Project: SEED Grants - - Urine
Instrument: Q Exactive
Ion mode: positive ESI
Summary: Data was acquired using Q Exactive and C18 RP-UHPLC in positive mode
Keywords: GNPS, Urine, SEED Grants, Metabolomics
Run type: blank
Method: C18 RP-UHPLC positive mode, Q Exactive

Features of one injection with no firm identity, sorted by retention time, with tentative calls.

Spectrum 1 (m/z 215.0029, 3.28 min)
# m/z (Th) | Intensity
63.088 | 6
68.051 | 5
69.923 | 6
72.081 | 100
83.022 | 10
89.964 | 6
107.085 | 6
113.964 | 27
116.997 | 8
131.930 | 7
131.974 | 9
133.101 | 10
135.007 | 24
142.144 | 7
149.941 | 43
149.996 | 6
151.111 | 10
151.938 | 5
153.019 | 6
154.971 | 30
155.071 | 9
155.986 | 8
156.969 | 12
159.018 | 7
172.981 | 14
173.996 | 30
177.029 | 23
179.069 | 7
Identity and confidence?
No formula scored well. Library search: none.

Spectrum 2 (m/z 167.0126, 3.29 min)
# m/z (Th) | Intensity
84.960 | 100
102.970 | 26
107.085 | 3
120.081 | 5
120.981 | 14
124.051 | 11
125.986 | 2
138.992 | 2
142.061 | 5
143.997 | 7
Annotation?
Likely inorganic or metal-containing ion. A better scan would help confirm this. (p = 0.78)

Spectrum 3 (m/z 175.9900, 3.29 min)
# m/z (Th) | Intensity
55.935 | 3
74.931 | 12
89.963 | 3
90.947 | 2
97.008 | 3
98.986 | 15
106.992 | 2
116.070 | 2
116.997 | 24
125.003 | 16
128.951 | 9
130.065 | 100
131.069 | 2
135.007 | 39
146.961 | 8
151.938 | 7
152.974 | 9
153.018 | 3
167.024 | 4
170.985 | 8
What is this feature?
Likely iron adduct ion: FeC6H9ONa+. A better scan would help confirm this. (p = 0.95)

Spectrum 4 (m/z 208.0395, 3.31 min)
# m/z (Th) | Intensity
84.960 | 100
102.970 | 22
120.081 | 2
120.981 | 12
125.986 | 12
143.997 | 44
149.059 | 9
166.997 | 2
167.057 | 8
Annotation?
Likely calcium adduct ion: CaC7H10N3O2+. (p = 0.80)

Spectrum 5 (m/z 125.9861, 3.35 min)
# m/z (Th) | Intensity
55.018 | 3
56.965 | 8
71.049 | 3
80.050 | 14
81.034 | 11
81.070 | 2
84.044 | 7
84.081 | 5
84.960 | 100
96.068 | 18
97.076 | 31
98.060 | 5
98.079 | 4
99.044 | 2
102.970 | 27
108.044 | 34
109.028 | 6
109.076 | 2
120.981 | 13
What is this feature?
No formula scored well. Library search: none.

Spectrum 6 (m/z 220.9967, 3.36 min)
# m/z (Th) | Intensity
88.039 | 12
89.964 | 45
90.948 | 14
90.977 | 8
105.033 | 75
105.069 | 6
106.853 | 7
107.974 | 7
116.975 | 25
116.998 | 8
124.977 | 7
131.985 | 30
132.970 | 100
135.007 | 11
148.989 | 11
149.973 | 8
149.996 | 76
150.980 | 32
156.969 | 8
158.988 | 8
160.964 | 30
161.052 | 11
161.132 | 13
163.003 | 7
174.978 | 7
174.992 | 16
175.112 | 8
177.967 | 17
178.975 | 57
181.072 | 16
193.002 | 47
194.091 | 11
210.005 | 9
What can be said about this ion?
Neutral losses: CO to 193.002, CH2O2 to 174.992. By mass alone: 88.039 C3H6NO2+. No formula scored well. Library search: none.

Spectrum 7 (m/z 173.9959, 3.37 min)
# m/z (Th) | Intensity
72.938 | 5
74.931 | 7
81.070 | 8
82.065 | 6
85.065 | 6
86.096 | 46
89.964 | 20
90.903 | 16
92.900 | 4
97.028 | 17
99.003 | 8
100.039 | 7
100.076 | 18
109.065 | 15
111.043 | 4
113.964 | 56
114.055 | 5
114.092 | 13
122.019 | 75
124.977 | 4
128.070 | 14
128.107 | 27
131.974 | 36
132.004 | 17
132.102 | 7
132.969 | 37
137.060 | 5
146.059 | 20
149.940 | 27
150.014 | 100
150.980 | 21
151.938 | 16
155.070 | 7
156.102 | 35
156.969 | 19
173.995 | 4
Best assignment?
Neutral losses: NH3 to 156.969. By mass alone: 97.028 C5H5O2+. No formula scored well. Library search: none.

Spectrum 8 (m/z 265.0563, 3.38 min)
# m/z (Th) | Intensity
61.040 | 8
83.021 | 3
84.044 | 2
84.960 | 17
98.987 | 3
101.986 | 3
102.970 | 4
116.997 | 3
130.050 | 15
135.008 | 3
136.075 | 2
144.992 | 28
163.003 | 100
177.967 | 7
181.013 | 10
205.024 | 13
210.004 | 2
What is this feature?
By mass alone: 130.050 C5H8NO3+. Ranked ion formulas (unconfirmed): C10H9N4O5+ 0.31. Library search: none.

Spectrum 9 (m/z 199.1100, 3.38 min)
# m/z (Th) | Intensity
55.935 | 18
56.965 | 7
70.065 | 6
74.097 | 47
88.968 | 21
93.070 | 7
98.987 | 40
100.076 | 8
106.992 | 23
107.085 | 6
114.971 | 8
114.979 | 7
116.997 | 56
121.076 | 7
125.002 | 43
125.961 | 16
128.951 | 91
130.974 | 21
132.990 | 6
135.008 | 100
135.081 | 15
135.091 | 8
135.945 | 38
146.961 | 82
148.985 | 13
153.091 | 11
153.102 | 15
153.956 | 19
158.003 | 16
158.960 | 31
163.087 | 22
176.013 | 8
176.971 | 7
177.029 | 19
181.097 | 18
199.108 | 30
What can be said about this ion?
By mass alone: 135.081 C9H11O+, 107.085 C8H11+, 93.070 C7H9+, 74.097 C4H12N+. No formula scored well. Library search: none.

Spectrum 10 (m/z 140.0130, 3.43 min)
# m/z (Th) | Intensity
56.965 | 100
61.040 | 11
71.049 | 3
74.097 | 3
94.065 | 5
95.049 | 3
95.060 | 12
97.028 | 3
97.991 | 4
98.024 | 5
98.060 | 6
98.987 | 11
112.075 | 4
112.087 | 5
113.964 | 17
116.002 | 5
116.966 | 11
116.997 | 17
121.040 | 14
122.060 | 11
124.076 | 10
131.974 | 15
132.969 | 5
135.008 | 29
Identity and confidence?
No formula scored well. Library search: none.

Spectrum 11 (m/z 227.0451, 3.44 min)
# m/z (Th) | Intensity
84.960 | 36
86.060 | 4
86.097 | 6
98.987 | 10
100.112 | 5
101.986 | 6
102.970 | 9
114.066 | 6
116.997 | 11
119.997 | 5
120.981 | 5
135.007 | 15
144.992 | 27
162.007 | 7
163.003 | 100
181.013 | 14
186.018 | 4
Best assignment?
No formula scored well. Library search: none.

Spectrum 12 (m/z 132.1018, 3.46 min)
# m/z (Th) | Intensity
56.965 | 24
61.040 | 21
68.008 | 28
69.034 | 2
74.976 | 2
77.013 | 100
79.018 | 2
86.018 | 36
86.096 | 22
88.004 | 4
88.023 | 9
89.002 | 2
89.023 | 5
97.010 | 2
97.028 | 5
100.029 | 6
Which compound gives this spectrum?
Likely formula C6H13NO2 ([M+H]+, ion C6H14NO2+). Some main peaks are unassigned, so the spectrum may be mixed.

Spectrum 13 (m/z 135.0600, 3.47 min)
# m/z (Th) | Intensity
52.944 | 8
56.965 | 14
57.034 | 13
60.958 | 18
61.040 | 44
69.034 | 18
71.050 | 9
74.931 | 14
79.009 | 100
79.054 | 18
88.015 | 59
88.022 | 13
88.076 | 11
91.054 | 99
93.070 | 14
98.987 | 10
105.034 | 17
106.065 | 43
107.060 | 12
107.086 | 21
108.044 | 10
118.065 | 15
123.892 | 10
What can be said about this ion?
By mass alone: 88.076 C4H10NO+, 71.050 C4H7O+, 57.034 C3H5O+. No formula scored well. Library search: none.

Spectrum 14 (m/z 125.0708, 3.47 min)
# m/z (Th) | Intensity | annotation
56.965 | 4 | 
60.958 | 2 | 
79.054 | 1 | 
80.050 | 7 | C5H6N+ (CH3NO lost)
81.014 | 5 | 
81.034 | 4 | C5H5O+ (CH4N2 lost)
82.065 | 3 | C5H8N+ (HNCO lost)
83.060 | 2 | C4H7N2+ (C2H2O lost)
84.045 | 5 | C4H6NO+ (C2H3N lost)
84.081 | 2 | 
84.960 | 42 | 
90.020 | 5 | 
95.061 | 2 | 
96.044 | 3 | C5H6NO+ (CH3N lost)
96.068 | 24 | 
97.076 | 49 | C5H9N2+ (CO lost)
98.060 | 2 | 
98.079 | 2 | 
102.970 | 12 | 
107.060 | 2 | C6H7N2+ (H2O lost)
108.044 | 16 | C6H6NO+ (NH3 lost)
120.981 | 5 | 
125.071 | 100 | C6H9N2O+ precursor
What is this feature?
Likely formula C6H8N2O ([M+H]+, ion C6H9N2O+). (p = 0.81)

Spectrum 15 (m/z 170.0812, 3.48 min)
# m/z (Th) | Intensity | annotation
70.065 | 25 | C4H8N+
72.045 | 22 | C3H6NO+ (C5H6O2 lost)
81.070 | 12 | C6H9+ (C2H3NO3 lost)
83.086 | 12 | C6H11+ (C2HNO3 lost)
84.045 | 21 | C4H6NO+ (C4H6O2 lost)
88.953 | 31 | 
89.071 | 33 | 
95.013 | 100 | C5H3O2+ (C3H9NO lost)
95.085 | 18 | C7H11+ (CHNO3 lost)
96.081 | 8 | C6H10N+ (C2H2O3 lost)
97.008 | 8 | 
98.060 | 21 | C5H8NO+ (C3H4O2 lost)
100.076 | 52 | C5H10NO+ (C3H2O2 lost)
109.065 | 16 | C7H9O+ (CH3NO2 lost)
109.076 | 10 | 
110.060 | 19 | C6H8NO+ (C2H4O2 lost)
111.044 | 23 | C6H7O2+ (C2H5NO lost)
111.080 | 8 | C7H11O+ (CHNO2 lost)
119.030 | 29 | 
123.081 | 15 | 
124.039 | 33 | C6H6NO2+ (C2H6O lost)
124.076 | 35 | C7H10NO+ (CH2O2 lost)
124.086 | 9 | 
125.060 | 12 | C7H9O2+ (CH3NO lost)
125.071 | 9 | 
126.055 | 8 | C6H8NO2+ (C2H4O lost)
128.070 | 21 | C6H10NO2+ (C2H2O lost)
130.050 | 9 | C5H8NO3+ (C3H4 lost)
137.040 | 11 | 
141.025 | 10 | 
142.086 | 8 | C7H12NO2+ (CO lost)
147.025 | 46 | 
151.087 | 20 | 
152.071 | 24 | C8H10NO2+ (H2O lost)
165.036 | 9 | 
170.081 | 53 | C8H12NO3+ precursor
Identity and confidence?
Likely formula C8H11NO3 ([M+H]+, ion C8H12NO3+). (p = 0.81)

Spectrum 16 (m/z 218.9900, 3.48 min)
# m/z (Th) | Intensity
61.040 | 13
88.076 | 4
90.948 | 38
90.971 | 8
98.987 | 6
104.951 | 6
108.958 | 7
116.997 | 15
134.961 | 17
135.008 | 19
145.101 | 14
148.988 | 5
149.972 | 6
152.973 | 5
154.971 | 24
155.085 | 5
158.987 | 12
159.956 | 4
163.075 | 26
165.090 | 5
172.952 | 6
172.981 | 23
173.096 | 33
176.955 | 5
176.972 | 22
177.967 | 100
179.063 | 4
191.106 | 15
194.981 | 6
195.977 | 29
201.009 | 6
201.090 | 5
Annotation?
Likely inorganic or metal-containing ion. (p = 0.80)
